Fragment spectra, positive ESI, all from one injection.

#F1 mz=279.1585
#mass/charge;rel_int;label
239.9218;7.6;
239.9028;3.2;
229.9235;19.6;
149.0232;100.0;C8H5O3+
-> Ion C16H23O4+, likely [M+H]+ of C16H22O4; structure open. Likely class: Benzene and substituted derivatives. Elutes at 11.2 min.
Chance of each structure for C16H22O4 [M+H]+: Dibutyl phthalate, CCCCOC(=O)c1ccccc1C(=O)OCCCC: 30% | Diisobutyl phthalate, CC(C)COC(=O)c1ccccc1C(=O)OCC(C)C: 8% | MEHP, CCCCC(CC)COC(=O)c1ccccc1C(=O)O: 5% | Octyl hydrogen phthalate, CCCCCCCCOC(=O)c1ccccc1C(=O)O: 5% | something else: 52%

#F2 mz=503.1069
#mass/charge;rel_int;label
485.4212;4.4;
415.0045;38.3;
358.9867;3.4;
341.0063;13.2;C10H7Cl2N8O2+
299.0081;21.2;
281.0201;100.0;
221.0444;11.1;
-> Best ion formula, uncertain: C19H22Cl2N8NaO3+. A better scan would help confirm this. Elutes at 11.1 min.

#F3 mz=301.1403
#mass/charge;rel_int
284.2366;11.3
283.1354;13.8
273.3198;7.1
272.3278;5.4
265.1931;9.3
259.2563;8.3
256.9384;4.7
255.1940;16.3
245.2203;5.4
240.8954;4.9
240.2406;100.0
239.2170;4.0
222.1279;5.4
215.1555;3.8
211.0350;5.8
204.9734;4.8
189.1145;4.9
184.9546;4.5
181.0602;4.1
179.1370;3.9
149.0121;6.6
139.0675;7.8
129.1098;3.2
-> Composition C16H22NaO4+; not identified further. Another ion of the same compound would help confirm this. Much of the strong signal is not assigned to this ion. Elutes at 11.4 min.

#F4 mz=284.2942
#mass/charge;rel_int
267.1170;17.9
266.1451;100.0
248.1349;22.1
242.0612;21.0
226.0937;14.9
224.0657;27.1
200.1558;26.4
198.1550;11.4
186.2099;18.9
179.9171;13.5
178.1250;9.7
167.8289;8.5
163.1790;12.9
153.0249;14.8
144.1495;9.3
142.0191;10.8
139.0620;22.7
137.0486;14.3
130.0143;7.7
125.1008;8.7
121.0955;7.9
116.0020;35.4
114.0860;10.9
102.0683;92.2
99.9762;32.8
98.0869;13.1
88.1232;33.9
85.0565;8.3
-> Best ion formula, uncertain: C18H38NO+. Much of the strong signal is not assigned to this ion. Elutes at 11.3 min.

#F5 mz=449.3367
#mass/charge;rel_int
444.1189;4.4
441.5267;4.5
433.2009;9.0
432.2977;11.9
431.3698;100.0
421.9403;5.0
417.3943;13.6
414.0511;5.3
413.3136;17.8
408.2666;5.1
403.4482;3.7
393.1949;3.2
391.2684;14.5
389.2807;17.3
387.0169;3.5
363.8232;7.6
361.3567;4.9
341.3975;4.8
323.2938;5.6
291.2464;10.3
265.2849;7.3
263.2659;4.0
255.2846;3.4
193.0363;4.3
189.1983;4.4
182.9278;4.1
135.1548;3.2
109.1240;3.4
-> Best ion formula, uncertain: C26H45N2O4+. A better scan would help confirm this. Much of the strong signal is not assigned to this ion. Elutes at 11.6 min.

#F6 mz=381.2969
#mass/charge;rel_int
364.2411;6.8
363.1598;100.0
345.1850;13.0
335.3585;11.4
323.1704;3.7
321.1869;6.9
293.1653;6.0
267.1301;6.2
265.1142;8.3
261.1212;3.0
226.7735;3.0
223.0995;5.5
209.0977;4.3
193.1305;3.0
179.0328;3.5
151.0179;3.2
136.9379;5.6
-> Best ion formula, uncertain: C21H42NaO4+. Another ion of the same compound would help confirm this. Much of the strong signal is not assigned to this ion. Elutes at 11.7 min.

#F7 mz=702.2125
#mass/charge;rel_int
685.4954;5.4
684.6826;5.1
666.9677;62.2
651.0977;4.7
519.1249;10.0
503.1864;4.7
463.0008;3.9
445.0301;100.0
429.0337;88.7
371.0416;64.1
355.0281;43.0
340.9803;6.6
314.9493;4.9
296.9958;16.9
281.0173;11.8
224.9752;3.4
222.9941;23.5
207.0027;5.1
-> Likely siloxane background ion. A better scan would help confirm this. Elutes at 11.8 min.

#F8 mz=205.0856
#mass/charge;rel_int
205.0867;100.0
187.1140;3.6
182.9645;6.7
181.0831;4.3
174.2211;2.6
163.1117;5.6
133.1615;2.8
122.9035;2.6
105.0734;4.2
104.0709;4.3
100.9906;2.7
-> Best ion formula, uncertain: C12H13O3+. A better scan would help confirm this. Elutes at 11.2 min.

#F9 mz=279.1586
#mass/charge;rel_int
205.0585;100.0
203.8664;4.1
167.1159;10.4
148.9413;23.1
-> Best ion formula, uncertain: C16H23O4+. A better scan would help confirm this. Much of the strong signal is not assigned to this ion. Elutes at 11.6 min.

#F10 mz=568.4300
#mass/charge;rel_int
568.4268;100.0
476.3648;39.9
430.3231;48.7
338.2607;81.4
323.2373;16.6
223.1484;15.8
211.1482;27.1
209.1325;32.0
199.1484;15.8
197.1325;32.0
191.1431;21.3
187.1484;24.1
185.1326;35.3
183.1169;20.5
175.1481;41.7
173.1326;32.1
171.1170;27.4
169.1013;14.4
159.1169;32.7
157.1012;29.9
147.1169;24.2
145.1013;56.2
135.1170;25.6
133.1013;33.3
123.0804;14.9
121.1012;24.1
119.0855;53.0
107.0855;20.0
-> Small ions: 173.1326 C13H17+, 171.1170 C13H15+, 169.1013 C13H13+, 159.1169 C12H15+, 157.1012 C12H13+, 147.1169 C11H15+, 145.1013 C11H13+, 135.1170 C10H15+, 133.1013 C10H13+, 123.0804 C8H11O+, 121.1012 C9H13+, 119.0855 C9H11+, 107.0855 C8H11+. Elutes at 11.3 min.

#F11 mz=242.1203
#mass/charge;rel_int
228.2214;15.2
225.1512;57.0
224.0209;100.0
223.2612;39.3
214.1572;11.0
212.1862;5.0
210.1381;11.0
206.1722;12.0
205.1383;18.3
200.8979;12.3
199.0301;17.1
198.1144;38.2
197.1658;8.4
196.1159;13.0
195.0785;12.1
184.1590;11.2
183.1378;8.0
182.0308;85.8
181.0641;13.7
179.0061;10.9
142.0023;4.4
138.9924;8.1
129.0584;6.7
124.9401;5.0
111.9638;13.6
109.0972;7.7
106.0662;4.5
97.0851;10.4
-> Best ion formula, uncertain: C12H20NO2S+. A better scan would help confirm this. Much of the strong signal is not assigned to this ion. Elutes at 11.3 min.

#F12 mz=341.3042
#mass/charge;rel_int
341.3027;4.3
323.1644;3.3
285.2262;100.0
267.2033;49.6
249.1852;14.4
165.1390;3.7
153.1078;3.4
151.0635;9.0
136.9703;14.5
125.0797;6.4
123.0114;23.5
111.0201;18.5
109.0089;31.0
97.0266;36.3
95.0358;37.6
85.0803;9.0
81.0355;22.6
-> Composition C21H41O3+; not identified further. A better scan would help confirm this. Much of the strong signal is not assigned to this ion. Elutes at 11.7 min.

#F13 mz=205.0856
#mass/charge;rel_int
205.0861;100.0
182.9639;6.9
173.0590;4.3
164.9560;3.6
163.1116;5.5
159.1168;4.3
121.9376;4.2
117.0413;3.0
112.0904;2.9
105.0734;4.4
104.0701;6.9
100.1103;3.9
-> Best ion formula, uncertain: C12H13O3+. A better scan would help confirm this. Elutes at 11.8 min.

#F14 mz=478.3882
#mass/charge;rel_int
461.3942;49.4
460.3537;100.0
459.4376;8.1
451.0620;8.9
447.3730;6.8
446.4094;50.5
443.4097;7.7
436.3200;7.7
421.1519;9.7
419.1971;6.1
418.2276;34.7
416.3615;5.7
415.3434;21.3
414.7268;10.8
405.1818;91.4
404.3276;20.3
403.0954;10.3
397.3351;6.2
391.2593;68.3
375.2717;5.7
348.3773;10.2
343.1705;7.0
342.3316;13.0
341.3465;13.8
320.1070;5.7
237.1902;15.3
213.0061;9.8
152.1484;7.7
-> Best ion formula, uncertain: C29H52NO4+. Much of the strong signal is not assigned to this ion. Elutes at 11.7 min.

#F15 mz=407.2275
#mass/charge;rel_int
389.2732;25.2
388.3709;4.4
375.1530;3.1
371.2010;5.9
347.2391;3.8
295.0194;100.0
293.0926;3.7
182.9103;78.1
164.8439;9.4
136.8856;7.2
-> Best ion formula, uncertain: C20H39O4S2+. A better scan would help confirm this. Much of the strong signal is not assigned to this ion. Elutes at 11.4 min.

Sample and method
Species: Homo sapiens
Acquired on: LTQ Velos ETD
Preparation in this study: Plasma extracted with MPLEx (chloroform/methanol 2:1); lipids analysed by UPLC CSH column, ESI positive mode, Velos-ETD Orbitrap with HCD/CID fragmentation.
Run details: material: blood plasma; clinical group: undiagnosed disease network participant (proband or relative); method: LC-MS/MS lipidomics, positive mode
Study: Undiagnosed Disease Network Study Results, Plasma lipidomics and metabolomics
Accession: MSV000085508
